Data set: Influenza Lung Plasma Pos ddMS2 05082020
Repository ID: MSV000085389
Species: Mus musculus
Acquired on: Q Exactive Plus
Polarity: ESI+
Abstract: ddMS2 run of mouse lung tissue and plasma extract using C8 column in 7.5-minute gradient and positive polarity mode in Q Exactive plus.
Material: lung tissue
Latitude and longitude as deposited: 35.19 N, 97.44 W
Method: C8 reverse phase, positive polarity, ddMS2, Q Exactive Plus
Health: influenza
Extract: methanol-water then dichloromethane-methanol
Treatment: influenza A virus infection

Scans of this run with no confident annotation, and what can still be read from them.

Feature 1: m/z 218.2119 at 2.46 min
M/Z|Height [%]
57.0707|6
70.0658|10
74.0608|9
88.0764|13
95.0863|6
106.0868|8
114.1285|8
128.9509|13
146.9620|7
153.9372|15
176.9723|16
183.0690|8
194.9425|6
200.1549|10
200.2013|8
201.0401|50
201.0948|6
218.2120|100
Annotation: Likely formula C12H27NO2 ([M+H]+, ion C12H28NO2+).

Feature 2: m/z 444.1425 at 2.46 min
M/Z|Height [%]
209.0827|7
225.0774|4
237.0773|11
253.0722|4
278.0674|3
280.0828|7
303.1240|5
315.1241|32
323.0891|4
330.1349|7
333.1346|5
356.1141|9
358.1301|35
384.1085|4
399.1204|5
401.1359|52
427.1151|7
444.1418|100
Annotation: Likely metal adduct ion. Estimated probability 0.58.

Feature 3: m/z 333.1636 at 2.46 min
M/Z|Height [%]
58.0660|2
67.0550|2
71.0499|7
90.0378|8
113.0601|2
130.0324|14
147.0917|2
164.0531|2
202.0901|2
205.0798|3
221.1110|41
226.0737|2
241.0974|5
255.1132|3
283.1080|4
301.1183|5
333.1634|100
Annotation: By mass alone: 71.0499 C4H7O+. Ranked ion formulas (unconfirmed): C18H25N2O2S+ (86% of fragment height). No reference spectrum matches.

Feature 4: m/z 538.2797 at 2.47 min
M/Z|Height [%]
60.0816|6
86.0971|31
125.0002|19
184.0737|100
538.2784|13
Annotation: Ranked ion formulas (unconfirmed): C26H45NNaO7S+ (100% of fragment height). Top candidate: [M+Na]+ of C26H45NO7S. Under C26H45NNaO7S+: fragment formulas: 184.0737 C10H11NNaO+, 86.0971 C5H12N+, 60.0816 C3H10N+. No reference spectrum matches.

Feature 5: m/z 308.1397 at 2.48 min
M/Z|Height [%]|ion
69.0455|6|C3H5N2+
91.0548|15|C7H7+
97.0402|20|C4H5N2O+
107.0496|7|C7H7O+
118.0655|13|C8H8N+
130.0654|14|C9H8N+
134.0603|4|C8H8NO+
144.0810|5|C10H10N+
145.0761|5|C9H9N2+
169.0762|15|C11H9N2+
186.1029|11|C11H12N3+
214.0977|87|C12H12N3O+ (loss of C6H6O)
248.1071|6|C17H14NO+ (loss of CH4N2O)
291.1128|7|
308.1394|100|C18H18N3O2+ (precursor)
Annotation: Likely formula C18H17N3O2 ([M+H]+, ion C18H18N3O2+). Estimated probability 0.79.

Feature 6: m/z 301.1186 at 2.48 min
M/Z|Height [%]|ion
163.0730|10|C5H11N2O4+
197.0712|4|C12H9N2O+
198.0777|7|C9H12NO4+
199.1237|6|C13H15N2+
210.0918|7|C14H12NO+ (loss of C2H5NO3)
211.0868|7|C13H11N2O+ (loss of C3H6O3)
212.0926|13|C10H14NO4+ (loss of C6H3N)
213.1024|11|C13H13N2O+ (loss of C3H4O3)
225.0663|5|C13H9N2O2+ (loss of C3H8O2)
226.0740|13|C13H10N2O2+•
227.1181|28|C14H15N2O+ (loss of C2H2O3)
240.0896|13|C14H12N2O2+•
241.0974|45|C14H13N2O2+ (loss of C2H4O2)
255.1129|100|C15H15N2O2+ (loss of CH2O2)
283.1078|73|
301.1185|42|C16H17N2O4+ (precursor)
Annotation: Likely formula C16H16N2O4 ([M+H]+, ion C16H17N2O4+). Estimated probability 0.89.

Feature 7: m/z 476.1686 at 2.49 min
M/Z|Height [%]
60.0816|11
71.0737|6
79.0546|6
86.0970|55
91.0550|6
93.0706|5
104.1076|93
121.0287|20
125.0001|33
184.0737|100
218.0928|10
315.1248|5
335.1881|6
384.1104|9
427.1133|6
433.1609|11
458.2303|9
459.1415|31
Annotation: By mass alone: 104.1076 C5H14NO+, 91.0550 C7H7+, 86.0970 C5H12N+, 79.0546 C6H7+, 60.0816 C3H10N+. Commonly read as 104.1076 (choline), though other structures fit. Ranked ion formulas (unconfirmed): C25H27NNaO7+ (89% of fragment height). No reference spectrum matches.

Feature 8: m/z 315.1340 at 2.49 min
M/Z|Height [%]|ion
134.0607|8|C8H8NO+
163.0729|29|C5H11N2O4+
177.0886|7|C6H13N2O4+
182.0965|8|C13H12N+
184.0995|8|
199.1235|22|C13H15N2+
210.0917|6|C14H12NO+
211.0867|8|C13H11N2O+
212.0947|17|C13H12N2O+•
226.1100|6|
227.1182|99|C14H15N2O+ (loss of C3H4O3)
253.1335|11|
255.1129|100|C15H15N2O2+ (loss of C2H4O2)
256.1212|6|
269.1287|41|C16H17N2O2+ (loss of CH2O2)
287.1392|64|C16H19N2O3+ (loss of CO)
297.1234|72|C17H17N2O3+ (loss of H2O)
315.1342|56|C17H19N2O4+ (precursor)
Annotation: Tentatively C=CC1=C(C)C(=O)NC1=Cc1[nH]c(C=O)c(CCC(=O)O)c1C or a related isomer (C17H18N2O4, [M+H]+). Likely class: Tetrapyrroles and derivatives. Estimated probability 0.52.
Ranked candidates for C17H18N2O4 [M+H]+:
- C=CC1=C(C)C(=O)NC1=Cc1[nH]c(C=O)c(CCC(=O)O)c1C 41%
- C=CC1=C(C)C(=Cc2[nH]c(C=O)c(CCC(=O)O)c2C)NC1=O 23%
- not listed 36%

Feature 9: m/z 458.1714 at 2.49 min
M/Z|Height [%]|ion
91.0548|8|C7H7+
97.0402|12|C4H5N2O+
107.0496|6|C7H7O+
118.0655|8|C8H8N+
130.0654|8|C9H8N+
169.0763|9|C11H9N2+
186.1031|7|C11H12N3+
214.0978|66|C12H12N3O+
248.1071|5|C17H14NO+
291.1128|6|
308.1396|100|C18H18N3O2+
Annotation: Tentative composition C26H24N3O5+. Estimated probability 0.64.

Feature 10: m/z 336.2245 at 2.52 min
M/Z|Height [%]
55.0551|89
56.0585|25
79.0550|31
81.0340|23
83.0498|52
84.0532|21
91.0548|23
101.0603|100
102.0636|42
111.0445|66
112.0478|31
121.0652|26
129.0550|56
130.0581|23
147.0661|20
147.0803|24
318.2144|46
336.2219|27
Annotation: Composition C20H31O4+; not identified further. The selected precursor is its M+1 isotope peak. Estimated probability 0.96.

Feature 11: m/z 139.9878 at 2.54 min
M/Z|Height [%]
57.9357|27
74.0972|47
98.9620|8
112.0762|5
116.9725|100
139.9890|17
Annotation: Likely inorganic or metal-containing ion. Estimated probability 0.80.

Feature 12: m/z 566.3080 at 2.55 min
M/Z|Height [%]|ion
60.0816|6|C3H10N+
86.0971|29|C5H12N+
125.0002|20|
184.0737|100|
566.3087|12|C24H50NNaO10P+ (precursor)
Annotation: Tentative composition C24H50NNaO10P+. This ion alone may not settle the call. Estimated probability 0.63.

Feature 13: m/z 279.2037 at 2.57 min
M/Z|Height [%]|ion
57.0707|3|C4H9+
67.0549|4|C5H7+
69.0705|2|C5H9+
79.0550|3|C6H7+
81.0706|4|C6H9+
91.0548|3|C7H7+
93.0705|2|C7H9+
95.0497|3|C6H7O+
95.0862|2|C7H11+
105.0704|2|C8H9+
107.0859|2|C8H11+
109.1018|3|C8H13+
119.0857|2|C9H11+
121.0652|2|C8H9O+
121.1013|2|C9H13+
149.0238|11|
219.0568|2|
279.2045|100|C14H28N2NaO2+ (precursor)
Annotation: Likely formula C14H28N2O2 ([M+Na]+, ion C14H28N2NaO2+). Likely class: Fatty Acyls. This ion alone may not settle the call. Estimated probability 0.74.

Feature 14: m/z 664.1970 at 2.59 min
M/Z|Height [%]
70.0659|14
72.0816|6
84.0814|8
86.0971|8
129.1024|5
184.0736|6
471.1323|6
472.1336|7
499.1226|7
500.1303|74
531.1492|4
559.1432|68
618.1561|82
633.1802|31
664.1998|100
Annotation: By mass alone: 86.0971 C5H12N+, 84.0814 C5H10N+, 72.0816 C4H10N+, 70.0659 C4H8N+. Commonly read as 70.0659 (proline immonium), though other structures fit. Formula: undetermined. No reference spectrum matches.

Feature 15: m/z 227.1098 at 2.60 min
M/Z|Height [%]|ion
55.0551|49|C4H7+
57.0707|24|C4H9+
67.0550|26|C5H7+
69.0706|37|C5H9+
81.0705|46|C6H9+
82.0738|27|
83.0862|47|C6H11+
84.0894|25|
93.0704|22|C7H9+
95.0861|38|C7H11+
96.0893|23|
97.1017|27|C7H13+
107.0860|26|C8H11+
108.0893|21|
164.1518|41|
181.1784|80|
209.1732|22|
227.1100|100|C12H19O2S+ (precursor)
Annotation: Likely formula C12H18O2S ([M+H]+, ion C12H19O2S+). Estimated probability 0.74.

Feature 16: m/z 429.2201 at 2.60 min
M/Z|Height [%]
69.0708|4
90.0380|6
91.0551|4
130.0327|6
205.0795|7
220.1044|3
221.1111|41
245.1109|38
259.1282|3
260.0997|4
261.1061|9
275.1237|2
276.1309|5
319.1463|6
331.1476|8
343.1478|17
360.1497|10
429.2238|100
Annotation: Ranked ion formulas (unconfirmed): C24H33N2O3S+ (87% of fragment height). Top candidate: [M+H]+ of C24H32N2O3S. Under C24H33N2O3S+: peaks explained: 343.1478 C19H23N2O2S+, 331.1476 C18H23N2O2S+, 275.1237 C15H19N2OS+, 261.1061 C14H17N2OS+, 259.1282 C15H19N2S+, 245.1109 C14H17N2S+, 221.1111 C12H17N2S+, 205.0795 C11H13N2S+, 130.0327 C5H8NOS+, 91.0551 C7H7+, 90.0380 C3H8NS+, 69.0708 C5H9+. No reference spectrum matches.

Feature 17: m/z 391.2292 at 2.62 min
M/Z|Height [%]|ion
57.0707|4|C4H9+
71.0863|6|C5H11+
107.0495|5|C7H7O+
149.0236|43|C8H5O3+
177.0886|100|
207.0992|41|
245.1106|5|
283.1514|38|
317.1682|5|
Annotation: Likely Hexa(methoxymethyl)melamine, COCN(COC)c1nc(N(COC)COC)nc(N(COC)COC)n1 (C15H30N6O6, [M+H]+). Likely class: Organonitrogen compounds. Estimated probability 0.77.
Ranked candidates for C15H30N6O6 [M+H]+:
- Hexa(methoxymethyl)melamine, COCN(COC)c1nc(N(COC)COC)nc(N(COC)COC)n1 77%
- not listed 23%

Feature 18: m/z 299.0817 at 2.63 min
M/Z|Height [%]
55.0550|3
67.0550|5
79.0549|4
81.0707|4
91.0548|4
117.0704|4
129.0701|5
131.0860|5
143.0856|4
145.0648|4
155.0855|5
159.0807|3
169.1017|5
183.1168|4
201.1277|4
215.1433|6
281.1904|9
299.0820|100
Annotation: By mass alone: 143.0856 C11H11+, 131.0860 C10H11+, 129.0701 C10H9+, 117.0704 C9H9+, 91.0548 C7H7+, 81.0707 C6H9+, 79.0549 C6H7+, 67.0550 C5H7+, 55.0550 C4H7+. Commonly read as 91.0548 (benzyl or tropylium), though other structures fit. Formula: undetermined. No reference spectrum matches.

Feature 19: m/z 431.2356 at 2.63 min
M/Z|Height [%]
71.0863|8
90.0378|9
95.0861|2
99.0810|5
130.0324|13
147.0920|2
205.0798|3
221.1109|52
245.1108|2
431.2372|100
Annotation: Ranked ion formulas (unconfirmed): C24H35N2O3S+ (95% of fragment height). Top candidate: [M+H]+ of C24H34N2O3S. Under C24H35N2O3S+: assigned ions: 245.1108 C14H17N2S+, 221.1109 C12H17N2S+, 205.0798 C11H13N2S+, 147.0920 C9H11N2+, 130.0324 C5H8NOS+, 99.0810 C6H11O+, 95.0861 C7H11+, 90.0378 C3H8NS+, 71.0863 C5H11+. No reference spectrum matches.

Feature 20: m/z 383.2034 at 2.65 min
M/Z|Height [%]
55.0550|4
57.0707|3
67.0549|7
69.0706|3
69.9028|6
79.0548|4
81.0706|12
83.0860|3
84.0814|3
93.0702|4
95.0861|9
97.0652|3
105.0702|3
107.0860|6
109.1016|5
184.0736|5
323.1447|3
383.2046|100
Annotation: By mass alone: 109.1016 C8H13+, 107.0860 C8H11+, 105.0702 C8H9+, 97.0652 C6H9O+, 95.0861 C7H11+, 93.0702 C7H9+, 84.0814 C5H10N+, 83.0860 C6H11+, 81.0706 C6H9+, 79.0548 C6H7+, 69.0706 C5H9+, 67.0549 C5H7+, 57.0707 C4H9+, 55.0550 C4H7+. Commonly read as 84.0814 (lysine or pipecolate immonium), though other structures fit. Formula: undetermined. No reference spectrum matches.

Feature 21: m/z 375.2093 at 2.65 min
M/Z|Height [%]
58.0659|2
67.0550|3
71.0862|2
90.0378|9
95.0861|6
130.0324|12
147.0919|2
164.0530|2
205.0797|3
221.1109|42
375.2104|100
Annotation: Ranked ion formulas (unconfirmed): C21H31N2O2S+ (100% of fragment height). Top candidate: [M+H]+ of C21H30N2O2S. Under C21H31N2O2S+: assigned ions: 221.1109 C12H17N2S+, 205.0797 C11H13N2S+, 164.0530 C9H10NS+, 147.0919 C9H11N2+, 130.0324 C5H8NOS+, 95.0861 C7H11+, 90.0378 C3H8NS+, 71.0862 C5H11+, 67.0550 C5H7+, 58.0659 C3H8N+. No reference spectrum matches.

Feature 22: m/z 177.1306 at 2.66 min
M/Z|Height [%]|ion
57.0707|100|C4H9+
65.0064|5|CH5OS+
71.0863|85|C5H11+
117.0703|7|
131.0858|6|
141.0702|4|
142.0780|17|
153.9372|4|
177.1309|55|C9H21OS+ (precursor)
Annotation: Likely formula C9H20OS ([M+H]+, ion C9H21OS+). Estimated probability 0.90.

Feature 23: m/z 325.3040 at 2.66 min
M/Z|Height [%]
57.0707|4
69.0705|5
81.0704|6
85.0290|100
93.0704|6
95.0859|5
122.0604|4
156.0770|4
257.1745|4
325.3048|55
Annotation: By mass alone: 93.0704 C7H9+, 85.0290 C4H5O2+, 81.0704 C6H9+. Formula: undetermined. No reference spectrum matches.

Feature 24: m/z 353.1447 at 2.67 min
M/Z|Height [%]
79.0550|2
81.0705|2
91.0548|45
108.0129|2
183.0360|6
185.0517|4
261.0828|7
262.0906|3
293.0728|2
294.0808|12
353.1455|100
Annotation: Composition C25H22P+; not identified further.

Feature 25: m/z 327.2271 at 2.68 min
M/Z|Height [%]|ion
57.0707|11|C4H9+
71.0863|11|C5H11+
72.0815|20|C4H10N+
79.0550|4|C6H7+
81.0705|20|C6H9+
109.0653|7|C7H9O+
152.0708|68|C8H10NO2+
180.0658|100|
198.0766|6|C9H12NO4+
310.2014|6|C17H28NO4+ (loss of NH3)
310.3103|12|
Annotation: Likely formula C17H27NO4 ([M+NH4]+, ion C17H31N2O4+). Estimated probability 0.85.
